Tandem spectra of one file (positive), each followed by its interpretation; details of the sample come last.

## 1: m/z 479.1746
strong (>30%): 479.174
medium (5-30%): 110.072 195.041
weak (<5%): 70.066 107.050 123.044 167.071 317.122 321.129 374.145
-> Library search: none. No formula scored well. Mass differences fit C6H10O5 to 317.122. Small ions: 123.044 C7H7O2+, 110.072 C5H8N3+, 107.050 C7H7O+. RT = 153 s

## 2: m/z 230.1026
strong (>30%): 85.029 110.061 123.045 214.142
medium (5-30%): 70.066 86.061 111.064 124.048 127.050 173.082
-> Tentative composition C10H16NO5+. RT = 153 s.
Assigned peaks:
  70.066 = C4H8N+
  85.029 = C4H5O2+
  86.061 = C4H8NO+
  110.061 = C6H8NO+
  123.045 = C7H7O2+
  173.082 = C8H13O4+

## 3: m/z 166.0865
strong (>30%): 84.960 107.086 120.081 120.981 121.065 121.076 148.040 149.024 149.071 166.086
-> C9H12NO2+; most likely C9H11NO2 as [M+H]+. No structure assigned. RT = 155 s

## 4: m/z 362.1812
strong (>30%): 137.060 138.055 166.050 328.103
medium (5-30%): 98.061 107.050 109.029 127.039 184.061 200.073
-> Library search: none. No formula scored well. Small ions: 138.055 C7H8NO2+, 109.029 C6H5O2+, 107.050 C7H7O+, 98.061 C5H8NO+. RT = 155 s

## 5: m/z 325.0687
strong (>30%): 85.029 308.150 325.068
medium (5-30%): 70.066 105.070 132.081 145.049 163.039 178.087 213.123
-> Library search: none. No formula scored well. Small ions: 132.081 C9H10N+, 105.070 C8H9+, 85.029 C4H5O2+. RT = 157 s

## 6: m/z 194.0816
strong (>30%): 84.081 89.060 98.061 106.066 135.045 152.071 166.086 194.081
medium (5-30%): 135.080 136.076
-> C10H12NO3+; most likely C10H11NO3 as [M+H]+. No structure assigned. RT = 157 s.
Assigned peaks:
  89.060 = C4H9O2+
  98.061 = C5H8NO+
  106.066 = C7H8N+
  135.045 = C8H7O2+
  135.080 = C9H11O+
  136.076 = C8H10NO+
  152.071 = C8H10NO2+
  166.086 = C9H12NO2+
  194.081 = C10H12NO3+ (precursor)

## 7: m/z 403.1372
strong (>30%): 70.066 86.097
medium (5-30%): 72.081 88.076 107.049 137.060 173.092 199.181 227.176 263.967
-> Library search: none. No formula scored well. Small ions: 107.049 C7H7O+, 88.076 C4H10NO+, 86.097 C5H12N+, 72.081 C4H10N+, 70.066 C4H8N+. RT = 157 s

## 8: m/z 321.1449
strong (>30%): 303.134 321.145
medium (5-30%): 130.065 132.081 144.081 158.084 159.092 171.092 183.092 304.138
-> Tentative composition C16H21N2O5+. This spectrum alone may not be enough to confirm it. RT = 161 s.
Assigned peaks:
  130.065 = C9H8N+
  132.081 = C9H10N+
  144.081 = C10H10N+
  158.084 = C10H10N2+•
  159.092 = C10H11N2+
  171.092 = C11H11N2+
  183.092 = C12H11N2+
  303.134 = C16H19N2O4+
  321.145 = C16H21N2O5+ (precursor)
Structure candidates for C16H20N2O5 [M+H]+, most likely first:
  NC(Cc1cn(C2CC(O)C(CO)O2)c2ccccc12)C(=O)O (in silico), p=0.12
  other, p=0.88

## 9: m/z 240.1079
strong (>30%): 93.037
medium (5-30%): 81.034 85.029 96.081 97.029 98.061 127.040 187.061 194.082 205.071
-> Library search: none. No formula scored well. Mass differences fit H2O + NH3 to 205.071. Small ions: 97.029 C5H5O2+. RT = 161 s

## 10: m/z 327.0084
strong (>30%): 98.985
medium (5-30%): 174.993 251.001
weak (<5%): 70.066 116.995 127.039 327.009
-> Tentative composition C9H19Cl3O4P+. RT = 161 s

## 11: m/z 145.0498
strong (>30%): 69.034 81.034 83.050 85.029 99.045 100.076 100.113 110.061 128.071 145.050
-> The ion is C6H9O4+. RT = 163 s

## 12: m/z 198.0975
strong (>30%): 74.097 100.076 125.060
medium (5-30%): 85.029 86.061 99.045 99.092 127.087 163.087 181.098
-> Tentative composition C6H16NO6+. RT = 163 s.
Assigned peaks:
  85.029 = C4H5O2+
  99.045 = C5H7O2+

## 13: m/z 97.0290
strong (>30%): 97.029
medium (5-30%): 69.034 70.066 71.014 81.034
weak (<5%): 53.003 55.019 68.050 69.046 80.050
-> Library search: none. No formula scored well. Mass differences fit CO to 69.034, C2H2O to 55.019. Small ions: 81.034 C5H5O+. RT = 164 s

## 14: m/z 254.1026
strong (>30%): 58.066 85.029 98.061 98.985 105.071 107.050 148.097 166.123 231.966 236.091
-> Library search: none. No formula scored well. Small ions: 166.123 C10H16NO+, 148.097 C6H14NO3+, 107.050 C7H7O+, 105.071 C8H9+, 98.061 C5H8NO+, 85.029 C4H5O2+. RT = 165 s

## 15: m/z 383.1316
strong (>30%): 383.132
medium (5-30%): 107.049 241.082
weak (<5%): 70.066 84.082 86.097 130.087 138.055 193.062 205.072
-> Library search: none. No formula scored well. Small ions: 130.087 C6H12NO2+, 107.049 C7H7O+, 86.097 C5H12N+, 84.082 C5H10N+, 70.066 C4H8N+. RT = 166 s

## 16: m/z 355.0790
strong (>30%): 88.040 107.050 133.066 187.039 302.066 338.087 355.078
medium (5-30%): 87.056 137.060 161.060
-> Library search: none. Tentative formulas, best first: C15H19N2O4S2+, score 0.10. Small ions: 107.050 C7H7O+, 88.040 C3H6NO2+, 87.056 C3H7N2O+. RT = 168 s

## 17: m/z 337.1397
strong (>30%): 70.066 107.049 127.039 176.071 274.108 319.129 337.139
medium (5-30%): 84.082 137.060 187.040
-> C16H21N2O6+; most likely C16H20N2O6 as [M+H]+. No structure assigned. RT = 168 s.
Assigned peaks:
  70.066 = C4H8N+
  84.082 = C5H10N+
  107.049 = C7H7O+
  127.039 = C6H7O3+
  137.060 = C8H9O2+
  176.071 = C10H10NO2+
  187.040 = C11H7O3+
  274.108 = C15H16NO4+
  337.139 = C16H21N2O6+ (precursor)

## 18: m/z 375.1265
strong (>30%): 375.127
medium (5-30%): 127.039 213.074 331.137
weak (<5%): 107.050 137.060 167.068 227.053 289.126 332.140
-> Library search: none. No formula scored well. Mass differences fit CO2 to 331.137, C3H2O3 to 289.126, C6H10O5 to 213.074. Small ions: 127.039 C6H7O3+, 107.050 C7H7O+. RT = 169 s

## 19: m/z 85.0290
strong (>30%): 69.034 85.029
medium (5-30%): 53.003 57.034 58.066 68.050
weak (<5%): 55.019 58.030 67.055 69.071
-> Tentative composition C4H5O2+. RT = 169 s

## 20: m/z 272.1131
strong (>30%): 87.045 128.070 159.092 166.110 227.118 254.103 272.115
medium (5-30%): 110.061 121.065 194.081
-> The ion is C12H18NO6+. This ion alone may not settle the call. RT = 170 s.
Assigned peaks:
  87.045 = C4H7O2+
  110.061 = C6H8NO+
  121.065 = C8H9O+
  128.070 = C6H10NO2+
  194.081 = C10H12NO3+
  254.103 = C12H16NO5+
  272.115 = C12H18NO6+ (precursor)

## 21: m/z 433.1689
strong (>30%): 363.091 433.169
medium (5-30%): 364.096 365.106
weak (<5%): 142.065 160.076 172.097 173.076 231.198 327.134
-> C17H30NaO11+; most likely C17H30O11 as [M+Na]+. No structure assigned. This scan alone may not settle the call. RT = 175 s.
Assigned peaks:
  363.091 = C12H20NaO11+
  365.106 = C12H22NaO11+
  433.169 = C17H30NaO11+ (precursor)

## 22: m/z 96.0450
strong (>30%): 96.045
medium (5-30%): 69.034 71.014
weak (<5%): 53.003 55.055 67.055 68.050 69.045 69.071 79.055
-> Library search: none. No formula scored well. Mass differences fit HCN to 69.034, CO to 68.050. RT = 175 s

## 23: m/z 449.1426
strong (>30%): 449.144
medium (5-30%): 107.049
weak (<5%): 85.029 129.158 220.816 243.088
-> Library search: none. Tentative formulas, best first: C20H26NaO10+, score 0.29. Small ions: 107.049 C7H7O+, 85.029 C4H5O2+. RT = 176 s

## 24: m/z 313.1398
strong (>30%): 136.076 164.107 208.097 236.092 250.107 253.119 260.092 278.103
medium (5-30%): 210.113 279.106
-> Tentative composition C14H21N2O6+. RT = 178 s.
Assigned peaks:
  136.076 = C8H10NO+
  164.107 = C10H14NO+
  208.097 = C11H14NO3+
  210.113 = C11H16NO3+
  236.092 = C12H14NO4+
  250.107 = C13H16NO4+
  253.119 = C12H17N2O4+
  278.103 = C14H16NO5+

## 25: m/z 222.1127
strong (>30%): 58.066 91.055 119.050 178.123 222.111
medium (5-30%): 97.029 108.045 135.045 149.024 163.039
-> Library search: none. No formula scored well. Mass differences fit CO2 to 178.123, C3H9N to 163.039. Small ions: 149.024 C8H5O3+, 108.045 C6H6NO+, 97.029 C5H5O2+, 91.055 C7H7+. RT = 180 s

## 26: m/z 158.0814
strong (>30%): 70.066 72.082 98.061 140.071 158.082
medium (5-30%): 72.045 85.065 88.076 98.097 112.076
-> C7H12NO3+; most likely C7H11NO3 as [M+H]+. No structure assigned. RT = 182 s.
Assigned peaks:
  70.066 = C4H8N+
  72.045 = C3H6NO+
  72.082 = C4H10N+
  85.065 = C5H9O+
  88.076 = C4H10NO+
  98.061 = C5H8NO+
  112.076 = C6H10NO+
  140.071 = C7H10NO2+
  158.082 = C7H12NO3+ (precursor)

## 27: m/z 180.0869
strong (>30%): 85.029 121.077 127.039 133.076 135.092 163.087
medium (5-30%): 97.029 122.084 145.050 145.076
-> Tentative composition C6H14NO5+. Much of the strong signal is not assigned to this ion. RT = 184 s

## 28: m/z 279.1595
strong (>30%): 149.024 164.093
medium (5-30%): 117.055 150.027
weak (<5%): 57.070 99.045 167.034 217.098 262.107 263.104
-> C16H23O4+; most likely C16H22O4 as [M+H]+. No structure assigned. Much of the strong signal is not assigned to this ion. RT = 185 s

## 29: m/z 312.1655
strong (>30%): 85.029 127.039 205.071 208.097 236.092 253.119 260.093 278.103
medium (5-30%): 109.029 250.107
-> The ion is C12H26NO8+. This ion alone may not settle the call. Much of the strong signal is not assigned to this ion. RT = 186 s

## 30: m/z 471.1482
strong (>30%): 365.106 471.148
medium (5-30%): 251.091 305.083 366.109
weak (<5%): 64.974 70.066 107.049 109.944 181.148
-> Tentative composition C19H28NaO12+. RT = 188 s.
Assigned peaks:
  107.049 = C7H7O+
  365.106 = C12H22NaO11+
  471.148 = C19H28NaO12+ (precursor)

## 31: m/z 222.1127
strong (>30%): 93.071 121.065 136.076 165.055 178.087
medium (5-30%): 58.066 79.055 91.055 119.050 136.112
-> C12H16NO3+; most likely C12H15NO3 as [M+H]+. No structure assigned. RT = 191 s.
Assigned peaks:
  58.066 = C3H8N+
  79.055 = C6H7+
  91.055 = C7H7+
  93.071 = C7H9+
  119.050 = C8H7O+
  121.065 = C8H9O+
  136.076 = C8H10NO+
  136.112 = C9H14N+
  165.055 = C9H9O3+
  178.087 = C10H12NO2+
Structure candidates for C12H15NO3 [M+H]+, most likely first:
  3-(4-hydroxyphenyl)-2-(prop-1-en-2-ylamino)propanoic acid, C=C(C)NC(Cc1ccc(O)cc1)C(=O)O, p=0.26
  3-(4-hydroxyphenyl)-2-(prop-1-enylamino)propanoic acid, CC=CNC(Cc1ccc(O)cc1)C(=O)O, p=0.05
  2-(cyclopropylamino)-3-(4-hydroxyphenyl)propanoic acid, O=C(O)C(Cc1ccc(O)cc1)NC1CC1, p=0.04
  other, p=0.65

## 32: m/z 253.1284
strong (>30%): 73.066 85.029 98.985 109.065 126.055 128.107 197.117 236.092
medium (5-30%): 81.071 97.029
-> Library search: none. No formula scored well. Mass differences fit C6H12O6 to 73.066. Small ions: 128.107 C7H14NO+, 126.055 C6H8NO2+, 73.066 C4H9O+. RT = 193 s

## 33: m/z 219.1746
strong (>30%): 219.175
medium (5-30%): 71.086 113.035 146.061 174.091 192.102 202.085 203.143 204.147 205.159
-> The ion is C15H23O+. RT = 196 s

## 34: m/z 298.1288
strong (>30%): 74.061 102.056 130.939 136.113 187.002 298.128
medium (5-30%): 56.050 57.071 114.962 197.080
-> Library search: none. No formula scored well. Small ions: 136.113 C9H14N+, 102.056 C4H8NO2+. RT = 199 s

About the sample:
Organism or sample type: Cyrtopodium glutiniferum
Mass spectrometer: Q Exactive Plus
Study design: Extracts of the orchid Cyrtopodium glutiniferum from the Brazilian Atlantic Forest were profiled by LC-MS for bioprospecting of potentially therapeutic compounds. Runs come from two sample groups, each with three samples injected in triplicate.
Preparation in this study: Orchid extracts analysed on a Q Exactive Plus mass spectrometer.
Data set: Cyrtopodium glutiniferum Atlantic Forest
